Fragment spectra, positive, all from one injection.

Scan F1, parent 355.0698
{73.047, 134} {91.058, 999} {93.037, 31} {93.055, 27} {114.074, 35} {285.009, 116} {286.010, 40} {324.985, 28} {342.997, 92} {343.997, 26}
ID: Likely siloxane background ion. It comes off at 465 s.

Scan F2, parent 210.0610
{70.066, 143} {86.097, 184} {89.060, 410}[C4H9O2+] {116.966, 335} {129.018, 999}[C5H5O4+ (loss of CH7NO3)] {133.086, 140} {139.002, 158} {144.961, 231} {147.029, 296}[C5H7O5+ (loss of CH5NO2)] {157.013, 463}[C6H5O5+ (loss of 2 H2O + NH3)]
ID: Tentatively Citric acid, O=C(O)CC(O)(CC(=O)O)C(=O)O (C6H8O7, [M+NH4]+). It comes off at 474 s.
Structure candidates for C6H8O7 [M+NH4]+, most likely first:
  Citric acid, O=C(O)CC(O)(CC(=O)O)C(=O)O 58%
  2-(dioxiran-3-ylmethyl)-2-hydroxybutanedioic acid, O=C(O)CC(O)(CC1OO1)C(=O)O 3%
  something else 39%

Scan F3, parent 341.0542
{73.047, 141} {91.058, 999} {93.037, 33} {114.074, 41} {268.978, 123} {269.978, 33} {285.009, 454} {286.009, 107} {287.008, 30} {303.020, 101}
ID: Tentative formulas, best first: C12H13N4O6S+ 0.12. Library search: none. It comes off at 470 s.

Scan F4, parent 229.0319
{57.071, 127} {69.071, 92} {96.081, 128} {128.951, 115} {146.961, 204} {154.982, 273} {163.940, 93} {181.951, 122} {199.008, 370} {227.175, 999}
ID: No confident formula. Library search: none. It comes off at 452 s.

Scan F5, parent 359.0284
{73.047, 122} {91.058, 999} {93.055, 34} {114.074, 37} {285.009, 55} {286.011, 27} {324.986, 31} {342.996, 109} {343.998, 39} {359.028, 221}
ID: Tentative formulas, best first: C14H16ClN2O3S2+ 0.10. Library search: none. It comes off at 471 s.

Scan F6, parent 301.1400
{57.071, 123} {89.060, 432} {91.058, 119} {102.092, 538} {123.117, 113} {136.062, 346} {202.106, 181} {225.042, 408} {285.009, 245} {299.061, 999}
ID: Likely siloxane background ion. It comes off at 455 s.

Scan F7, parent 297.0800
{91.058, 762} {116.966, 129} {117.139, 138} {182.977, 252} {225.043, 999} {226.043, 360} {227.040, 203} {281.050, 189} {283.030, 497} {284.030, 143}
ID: No confident formula. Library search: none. It comes off at 467 s.

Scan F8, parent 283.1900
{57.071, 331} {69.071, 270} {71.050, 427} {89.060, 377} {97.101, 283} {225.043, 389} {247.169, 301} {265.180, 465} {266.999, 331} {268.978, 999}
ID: Ion C16H27O4+, likely [M+H]+ of C16H26O4; structure open. It comes off at 455 s.

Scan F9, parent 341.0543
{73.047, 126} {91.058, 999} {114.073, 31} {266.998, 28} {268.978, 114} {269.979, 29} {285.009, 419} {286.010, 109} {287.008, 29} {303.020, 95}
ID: Tentative formulas, best first: C12H13N4O6S+ 0.11. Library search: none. It comes off at 457 s.

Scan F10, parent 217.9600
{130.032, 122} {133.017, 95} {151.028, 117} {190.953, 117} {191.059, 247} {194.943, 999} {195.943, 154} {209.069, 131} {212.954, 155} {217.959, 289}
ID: No confident formula. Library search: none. It comes off at 456 s.

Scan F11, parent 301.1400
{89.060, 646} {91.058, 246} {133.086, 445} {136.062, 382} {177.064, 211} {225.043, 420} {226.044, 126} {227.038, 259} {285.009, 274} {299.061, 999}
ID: Likely siloxane background ion. It comes off at 468 s.

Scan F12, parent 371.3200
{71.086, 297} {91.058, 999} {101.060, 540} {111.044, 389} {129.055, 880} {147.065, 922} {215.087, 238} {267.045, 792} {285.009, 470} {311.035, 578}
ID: By mass alone: 129.055 C6H9O3+, 111.044 C6H7O2+, 101.060 C5H9O2+, 71.086 C5H11+. No confident formula. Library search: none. It comes off at 464 s.

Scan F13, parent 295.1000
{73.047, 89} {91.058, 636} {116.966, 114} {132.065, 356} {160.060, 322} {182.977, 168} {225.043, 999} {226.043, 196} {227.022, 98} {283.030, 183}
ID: No confident formula. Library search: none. It comes off at 462 s.

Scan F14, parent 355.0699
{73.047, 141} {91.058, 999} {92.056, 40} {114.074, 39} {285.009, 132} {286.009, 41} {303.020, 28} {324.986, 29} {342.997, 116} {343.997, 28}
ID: Likely siloxane background ion. It comes off at 452 s.

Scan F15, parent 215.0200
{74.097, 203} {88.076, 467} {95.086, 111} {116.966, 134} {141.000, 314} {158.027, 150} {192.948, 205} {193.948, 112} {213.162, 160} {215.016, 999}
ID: No confident formula. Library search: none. It comes off at 471 s.

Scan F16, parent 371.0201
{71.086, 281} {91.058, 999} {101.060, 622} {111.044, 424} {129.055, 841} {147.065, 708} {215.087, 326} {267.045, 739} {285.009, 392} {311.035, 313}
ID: By mass alone: 129.055 C6H9O3+, 111.044 C6H7O2+, 101.060 C5H9O2+, 71.086 C5H11+. No confident formula. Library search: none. It comes off at 458 s.

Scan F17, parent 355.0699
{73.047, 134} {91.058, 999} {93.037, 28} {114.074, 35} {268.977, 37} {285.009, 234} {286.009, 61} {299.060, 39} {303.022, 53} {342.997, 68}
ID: Likely siloxane background ion. It comes off at 452 s.

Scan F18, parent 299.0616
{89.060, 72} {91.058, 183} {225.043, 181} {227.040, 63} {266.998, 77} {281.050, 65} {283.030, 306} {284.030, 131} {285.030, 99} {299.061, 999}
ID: By mass alone: 89.060 C4H9O2+. Often a marker: 89.060 (polyethylene glycol unit); isomers are possible. No confident formula. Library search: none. It comes off at 459 s.

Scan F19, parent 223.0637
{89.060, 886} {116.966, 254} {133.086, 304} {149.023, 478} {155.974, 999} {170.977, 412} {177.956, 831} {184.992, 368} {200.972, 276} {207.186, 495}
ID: By mass alone: 133.086 C6H13O3+, 89.060 C4H9O2+. Often a marker: 133.086 (polyethylene glycol unit), 89.060 (polyethylene glycol unit); isomers are possible. No confident formula. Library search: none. It comes off at 472 s.

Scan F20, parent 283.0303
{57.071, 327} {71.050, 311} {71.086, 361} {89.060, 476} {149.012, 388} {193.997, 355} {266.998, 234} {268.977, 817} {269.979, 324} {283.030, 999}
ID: By mass alone: 71.086 C5H11+, 71.050 C4H7O+, 57.071 C4H9+. No confident formula. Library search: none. It comes off at 469 s.

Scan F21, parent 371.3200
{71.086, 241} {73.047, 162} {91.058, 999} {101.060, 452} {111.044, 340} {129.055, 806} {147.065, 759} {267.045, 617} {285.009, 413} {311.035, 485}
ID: By mass alone: 129.055 C6H9O3+, 111.044 C6H7O2+, 101.060 C5H9O2+, 71.086 C5H11+. No confident formula. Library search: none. It comes off at 451 s.

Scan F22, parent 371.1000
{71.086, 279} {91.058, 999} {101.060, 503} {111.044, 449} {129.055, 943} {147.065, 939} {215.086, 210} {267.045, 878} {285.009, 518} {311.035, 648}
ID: Likely metal adduct ion. It comes off at 462 s.

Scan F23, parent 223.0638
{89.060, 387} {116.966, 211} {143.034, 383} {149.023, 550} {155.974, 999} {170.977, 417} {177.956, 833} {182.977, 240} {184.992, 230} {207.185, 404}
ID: By mass alone: 89.060 C4H9O2+. Often a marker: 89.060 (polyethylene glycol unit); isomers are possible. No confident formula. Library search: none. It comes off at 459 s.

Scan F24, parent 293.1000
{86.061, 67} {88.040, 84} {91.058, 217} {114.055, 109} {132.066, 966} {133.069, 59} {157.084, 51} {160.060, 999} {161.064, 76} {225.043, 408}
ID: By mass alone: 132.066 C5H10NO3+, 114.055 C5H8NO2+, 88.040 C3H6NO2+, 86.061 C4H8NO+. No confident formula. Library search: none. It comes off at 454 s.

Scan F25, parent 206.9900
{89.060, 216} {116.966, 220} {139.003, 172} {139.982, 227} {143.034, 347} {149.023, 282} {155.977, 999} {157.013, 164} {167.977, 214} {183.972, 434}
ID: No confident formula. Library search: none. It comes off at 453 s.

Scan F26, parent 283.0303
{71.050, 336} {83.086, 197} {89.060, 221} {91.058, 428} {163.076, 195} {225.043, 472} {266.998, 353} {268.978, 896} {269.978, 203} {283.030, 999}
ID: By mass alone: 71.050 C4H7O+. No confident formula. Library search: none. It comes off at 455 s.

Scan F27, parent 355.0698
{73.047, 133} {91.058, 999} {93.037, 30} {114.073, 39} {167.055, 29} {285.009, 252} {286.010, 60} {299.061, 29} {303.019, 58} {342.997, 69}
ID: Likely siloxane background ion. It comes off at 464 s.

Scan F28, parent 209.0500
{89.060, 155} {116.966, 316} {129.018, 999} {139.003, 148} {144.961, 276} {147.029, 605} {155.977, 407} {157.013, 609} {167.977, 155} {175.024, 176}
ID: By mass alone: 89.060 C4H9O2+. Often a marker: 89.060 (polyethylene glycol unit); isomers are possible. No confident formula. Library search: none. It comes off at 465 s.

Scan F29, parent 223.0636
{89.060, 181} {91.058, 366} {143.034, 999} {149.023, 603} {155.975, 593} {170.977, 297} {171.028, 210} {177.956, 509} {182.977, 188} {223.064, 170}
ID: By mass alone: 89.060 C4H9O2+. Often a marker: 89.060 (polyethylene glycol unit); isomers are possible. No confident formula. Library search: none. It comes off at 451 s.

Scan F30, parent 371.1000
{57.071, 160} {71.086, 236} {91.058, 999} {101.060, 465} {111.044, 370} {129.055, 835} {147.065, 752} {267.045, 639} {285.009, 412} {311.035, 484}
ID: Likely metal adduct ion. It comes off at 449 s.

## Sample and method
Sample origin: Theonella swinhoei
MS platform: Q Exactive
Preparation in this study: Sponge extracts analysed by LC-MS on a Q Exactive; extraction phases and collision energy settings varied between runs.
Data set: Theonella swinhoei (white chemotype)
Repository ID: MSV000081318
